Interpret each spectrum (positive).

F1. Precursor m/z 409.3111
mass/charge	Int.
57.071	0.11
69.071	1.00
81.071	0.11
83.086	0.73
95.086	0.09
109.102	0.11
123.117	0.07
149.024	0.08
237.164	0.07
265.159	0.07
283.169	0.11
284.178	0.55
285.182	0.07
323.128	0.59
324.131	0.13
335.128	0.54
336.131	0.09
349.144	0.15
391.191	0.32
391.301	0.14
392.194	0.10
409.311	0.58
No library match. No formula scored well. Small ions: 123.117 C9H15+, 109.102 C8H13+, 95.086 C7H11+, 83.086 C6H11+, 81.071 C6H9+, 69.071 C5H9+, 57.071 C4H9+. RT 62.7 min.

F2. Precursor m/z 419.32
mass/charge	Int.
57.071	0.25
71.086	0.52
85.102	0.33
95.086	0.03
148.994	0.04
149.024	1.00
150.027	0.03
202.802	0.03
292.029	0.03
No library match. No formula scored well. Small ions: 85.102 C6H13+, 71.086 C5H11+, 57.071 C4H9+. RT 63.0 min.

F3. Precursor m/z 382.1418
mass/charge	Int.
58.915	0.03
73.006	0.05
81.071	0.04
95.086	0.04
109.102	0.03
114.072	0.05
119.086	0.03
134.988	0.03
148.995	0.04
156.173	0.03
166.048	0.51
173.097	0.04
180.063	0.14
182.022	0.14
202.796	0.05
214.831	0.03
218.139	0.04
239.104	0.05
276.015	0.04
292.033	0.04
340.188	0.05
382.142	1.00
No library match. No formula scored well. Small ions: 119.086 C9H11+, 109.102 C8H13+, 95.086 C7H11+, 81.071 C6H9+. RT 62.5 min.

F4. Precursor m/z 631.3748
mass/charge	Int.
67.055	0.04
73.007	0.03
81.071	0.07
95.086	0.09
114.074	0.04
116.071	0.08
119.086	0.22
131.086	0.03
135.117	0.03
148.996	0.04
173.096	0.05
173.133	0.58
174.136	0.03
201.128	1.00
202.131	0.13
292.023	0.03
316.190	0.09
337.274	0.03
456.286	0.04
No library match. No formula scored well. Small ions: 119.086 C9H11+, 116.071 C5H10NO2+, 95.086 C7H11+, 81.071 C6H9+. RT 62.3 min.

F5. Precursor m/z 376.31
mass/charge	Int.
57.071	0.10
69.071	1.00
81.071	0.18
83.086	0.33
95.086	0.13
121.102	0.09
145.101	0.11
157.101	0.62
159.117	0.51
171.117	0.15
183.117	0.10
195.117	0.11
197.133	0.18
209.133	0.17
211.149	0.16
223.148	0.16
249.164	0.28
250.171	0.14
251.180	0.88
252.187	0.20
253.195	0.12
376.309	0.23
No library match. No formula scored well. Small ions: 171.117 C13H15+, 159.117 C12H15+, 157.101 C12H13+, 145.101 C11H13+, 121.102 C9H13+, 95.086 C7H11+, 83.086 C6H11+, 81.071 C6H9+, 69.071 C5H9+, 57.071 C4H9+. RT 63.1 min.

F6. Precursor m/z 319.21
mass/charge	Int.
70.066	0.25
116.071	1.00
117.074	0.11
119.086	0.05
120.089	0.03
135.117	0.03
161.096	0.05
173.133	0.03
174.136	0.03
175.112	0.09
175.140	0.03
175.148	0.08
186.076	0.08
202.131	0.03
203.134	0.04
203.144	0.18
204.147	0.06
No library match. No formula scored well. Small ions: 116.071 C5H10NO2+, 70.066 C4H8N+. Commonly read as 70.066 (proline immonium), though other structures fit. RT 62.5 min.

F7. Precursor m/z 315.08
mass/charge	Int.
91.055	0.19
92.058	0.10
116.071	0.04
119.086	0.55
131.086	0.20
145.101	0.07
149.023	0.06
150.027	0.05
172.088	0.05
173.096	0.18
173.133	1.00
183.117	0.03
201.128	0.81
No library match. No formula scored well. Small ions: 145.101 C11H13+, 131.086 C10H11+, 119.086 C9H11+, 91.055 C7H7+. Commonly read as 91.055 (benzyl or tropylium), though other structures fit. RT 62.5 min.

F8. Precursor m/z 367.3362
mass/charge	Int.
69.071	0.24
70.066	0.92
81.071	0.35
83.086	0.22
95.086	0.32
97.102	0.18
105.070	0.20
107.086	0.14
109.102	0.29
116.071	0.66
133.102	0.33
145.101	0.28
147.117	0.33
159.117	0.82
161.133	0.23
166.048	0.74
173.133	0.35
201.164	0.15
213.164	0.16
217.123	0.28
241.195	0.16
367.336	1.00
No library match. No formula scored well. Small ions: 161.133 C12H17+, 159.117 C12H15+, 147.117 C11H15+, 145.101 C11H13+, 133.102 C10H13+, 116.071 C5H10NO2+, 109.102 C8H13+, 107.086 C8H11+, 105.070 C8H9+, 97.102 C7H13+, 95.086 C7H11+, 83.086 C6H11+, 81.071 C6H9+, 70.066 C4H8N+, 69.071 C5H9+. Commonly read as 70.066 (proline immonium), though other structures fit. RT 63.1 min.

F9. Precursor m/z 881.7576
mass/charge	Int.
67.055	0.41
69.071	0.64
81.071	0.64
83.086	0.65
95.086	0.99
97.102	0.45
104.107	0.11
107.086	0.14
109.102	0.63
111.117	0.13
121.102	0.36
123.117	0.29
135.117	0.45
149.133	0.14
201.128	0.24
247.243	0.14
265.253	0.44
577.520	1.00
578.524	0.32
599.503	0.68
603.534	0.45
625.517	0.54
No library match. No formula scored well. Small ions: 149.133 C11H17+, 123.117 C9H15+, 121.102 C9H13+, 111.117 C8H15+, 109.102 C8H13+, 107.086 C8H11+, 104.107 C5H14NO+, 97.102 C7H13+, 95.086 C7H11+, 83.086 C6H11+, 81.071 C6H9+, 69.071 C5H9+, 67.055 C5H7+. RT 62.4 min.

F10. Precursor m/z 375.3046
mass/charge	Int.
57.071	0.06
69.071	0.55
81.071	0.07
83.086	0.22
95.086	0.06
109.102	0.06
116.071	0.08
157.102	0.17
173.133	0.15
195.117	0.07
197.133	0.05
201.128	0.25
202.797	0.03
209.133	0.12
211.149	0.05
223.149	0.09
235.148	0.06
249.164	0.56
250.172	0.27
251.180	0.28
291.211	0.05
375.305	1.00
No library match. No formula scored well. Small ions: 157.102 C12H13+, 116.071 C5H10NO2+, 109.102 C8H13+, 95.086 C7H11+, 83.086 C6H11+, 81.071 C6H9+, 69.071 C5H9+, 57.071 C4H9+. RT 62.8 min.

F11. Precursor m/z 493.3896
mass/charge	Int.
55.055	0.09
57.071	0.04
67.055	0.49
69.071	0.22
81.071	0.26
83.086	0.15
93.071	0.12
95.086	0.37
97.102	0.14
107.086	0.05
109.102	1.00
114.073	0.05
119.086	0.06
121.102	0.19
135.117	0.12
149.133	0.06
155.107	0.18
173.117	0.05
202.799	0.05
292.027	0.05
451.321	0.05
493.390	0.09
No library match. No formula scored well. Small ions: 149.133 C11H17+, 121.102 C9H13+, 119.086 C9H11+, 109.102 C8H13+, 107.086 C8H11+, 97.102 C7H13+, 95.086 C7H11+, 93.071 C7H9+, 83.086 C6H11+, 81.071 C6H9+, 69.071 C5H9+, 67.055 C5H7+, 55.055 C4H7+. RT 62.6 min.

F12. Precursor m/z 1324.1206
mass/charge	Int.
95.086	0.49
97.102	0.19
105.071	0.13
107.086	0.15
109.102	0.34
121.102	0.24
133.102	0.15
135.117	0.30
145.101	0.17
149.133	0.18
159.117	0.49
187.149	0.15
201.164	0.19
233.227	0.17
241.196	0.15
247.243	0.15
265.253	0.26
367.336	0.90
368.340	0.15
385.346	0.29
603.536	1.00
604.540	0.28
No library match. No formula scored well. Small ions: 159.117 C12H15+, 149.133 C11H17+, 145.101 C11H13+, 133.102 C10H13+, 121.102 C9H13+, 109.102 C8H13+, 107.086 C8H11+, 105.071 C8H9+, 97.102 C7H13+, 95.086 C7H11+. RT 63.0 min.

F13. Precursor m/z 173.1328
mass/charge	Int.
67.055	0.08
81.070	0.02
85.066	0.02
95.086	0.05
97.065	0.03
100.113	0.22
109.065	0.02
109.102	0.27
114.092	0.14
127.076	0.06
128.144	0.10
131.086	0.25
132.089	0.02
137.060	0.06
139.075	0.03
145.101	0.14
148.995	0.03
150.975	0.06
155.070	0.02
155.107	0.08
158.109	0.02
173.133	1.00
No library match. No formula scored well. Small ions: 145.101 C11H13+, 131.086 C10H11+, 95.086 C7H11+, 81.070 C6H9+, 67.055 C5H7+. RT 62.5 min.

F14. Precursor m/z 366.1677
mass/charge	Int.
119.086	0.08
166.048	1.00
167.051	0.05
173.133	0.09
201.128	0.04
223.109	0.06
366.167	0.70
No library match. No formula scored well. Small ions: 119.086 C9H11+. RT 62.4 min.

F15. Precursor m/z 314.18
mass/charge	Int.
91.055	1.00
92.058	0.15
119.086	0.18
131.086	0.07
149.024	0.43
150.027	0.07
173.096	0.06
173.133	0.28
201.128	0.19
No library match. No formula scored well. Small ions: 119.086 C9H11+, 91.055 C7H7+. Commonly read as 91.055 (benzyl or tropylium), though other structures fit. RT 62.3 min.

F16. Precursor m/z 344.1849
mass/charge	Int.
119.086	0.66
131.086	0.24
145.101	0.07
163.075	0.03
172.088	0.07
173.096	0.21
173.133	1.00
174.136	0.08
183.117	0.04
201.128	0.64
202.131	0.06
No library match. No formula scored well. Small ions: 145.101 C11H13+, 131.086 C10H11+, 119.086 C9H11+. RT 62.5 min.

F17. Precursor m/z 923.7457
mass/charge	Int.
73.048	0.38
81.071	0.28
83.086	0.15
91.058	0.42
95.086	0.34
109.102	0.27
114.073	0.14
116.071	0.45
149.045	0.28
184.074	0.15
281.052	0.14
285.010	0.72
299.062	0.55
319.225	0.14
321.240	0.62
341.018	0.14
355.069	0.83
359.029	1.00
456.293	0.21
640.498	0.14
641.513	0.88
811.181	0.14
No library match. No formula scored well. Small ions: 149.045 C5H9O5+, 116.071 C5H10NO2+, 109.102 C8H13+, 95.086 C7H11+, 83.086 C6H11+, 81.071 C6H9+. RT 62.3 min.

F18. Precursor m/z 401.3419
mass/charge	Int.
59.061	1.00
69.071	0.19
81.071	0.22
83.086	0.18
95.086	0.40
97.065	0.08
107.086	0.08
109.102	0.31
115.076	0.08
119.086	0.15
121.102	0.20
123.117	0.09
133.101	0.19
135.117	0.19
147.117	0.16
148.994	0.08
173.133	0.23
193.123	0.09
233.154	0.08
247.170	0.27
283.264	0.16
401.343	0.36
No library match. No formula scored well. Small ions: 147.117 C11H15+, 133.101 C10H13+, 123.117 C9H15+, 121.102 C9H13+, 119.086 C9H11+, 115.076 C6H11O2+, 109.102 C8H13+, 107.086 C8H11+, 97.065 C6H9O+, 95.086 C7H11+, 83.086 C6H11+, 81.071 C6H9+, 69.071 C5H9+, 59.061 C2H7N2+. RT 62.7 min.

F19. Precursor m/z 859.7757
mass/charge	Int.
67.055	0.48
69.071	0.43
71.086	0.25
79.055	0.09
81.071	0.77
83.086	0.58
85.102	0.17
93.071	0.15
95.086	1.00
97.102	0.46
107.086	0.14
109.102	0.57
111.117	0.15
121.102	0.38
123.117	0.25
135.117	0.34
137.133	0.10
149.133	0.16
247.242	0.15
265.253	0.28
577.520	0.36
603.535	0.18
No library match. No formula scored well. Small ions: 149.133 C11H17+, 137.133 C10H17+, 123.117 C9H15+, 121.102 C9H13+, 111.117 C8H15+, 109.102 C8H13+, 107.086 C8H11+, 97.102 C7H13+, 95.086 C7H11+, 93.071 C7H9+, 85.102 C6H13+, 83.086 C6H11+, 81.071 C6H9+, 79.055 C6H7+, 71.086 C5H11+, 69.071 C5H9+, 67.055 C5H7+. RT 62.6 min.

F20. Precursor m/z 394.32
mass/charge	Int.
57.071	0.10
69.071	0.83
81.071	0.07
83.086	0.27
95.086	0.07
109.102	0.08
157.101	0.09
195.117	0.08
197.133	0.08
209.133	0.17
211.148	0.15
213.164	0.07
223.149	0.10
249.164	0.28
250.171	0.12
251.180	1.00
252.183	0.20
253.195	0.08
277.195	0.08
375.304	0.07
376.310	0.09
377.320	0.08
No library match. No formula scored well. Small ions: 157.101 C12H13+, 109.102 C8H13+, 95.086 C7H11+, 83.086 C6H11+, 81.071 C6H9+, 69.071 C5H9+, 57.071 C4H9+. RT 62.9 min.

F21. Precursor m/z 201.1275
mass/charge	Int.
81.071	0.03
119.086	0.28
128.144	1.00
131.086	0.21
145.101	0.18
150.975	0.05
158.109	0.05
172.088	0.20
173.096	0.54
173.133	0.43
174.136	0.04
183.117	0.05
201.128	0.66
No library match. No formula scored well. Small ions: 145.101 C11H13+, 131.086 C10H11+, 128.144 C8H18N+, 119.086 C9H11+. RT 62.5 min.

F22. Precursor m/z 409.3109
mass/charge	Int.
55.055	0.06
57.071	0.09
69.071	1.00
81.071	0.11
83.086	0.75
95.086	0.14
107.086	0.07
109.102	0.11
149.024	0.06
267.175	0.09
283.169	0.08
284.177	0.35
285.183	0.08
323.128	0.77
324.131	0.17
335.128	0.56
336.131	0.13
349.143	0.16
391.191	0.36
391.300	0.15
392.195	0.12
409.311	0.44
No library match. No formula scored well. Small ions: 109.102 C8H13+, 107.086 C8H11+, 95.086 C7H11+, 83.086 C6H11+, 81.071 C6H9+, 69.071 C5H9+, 57.071 C4H9+, 55.055 C4H7+. RT 63.1 min.

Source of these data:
Sample origin: Aspergillus aculeatus
MS platform: Q Exactive
Project: FAC-MS A terreus
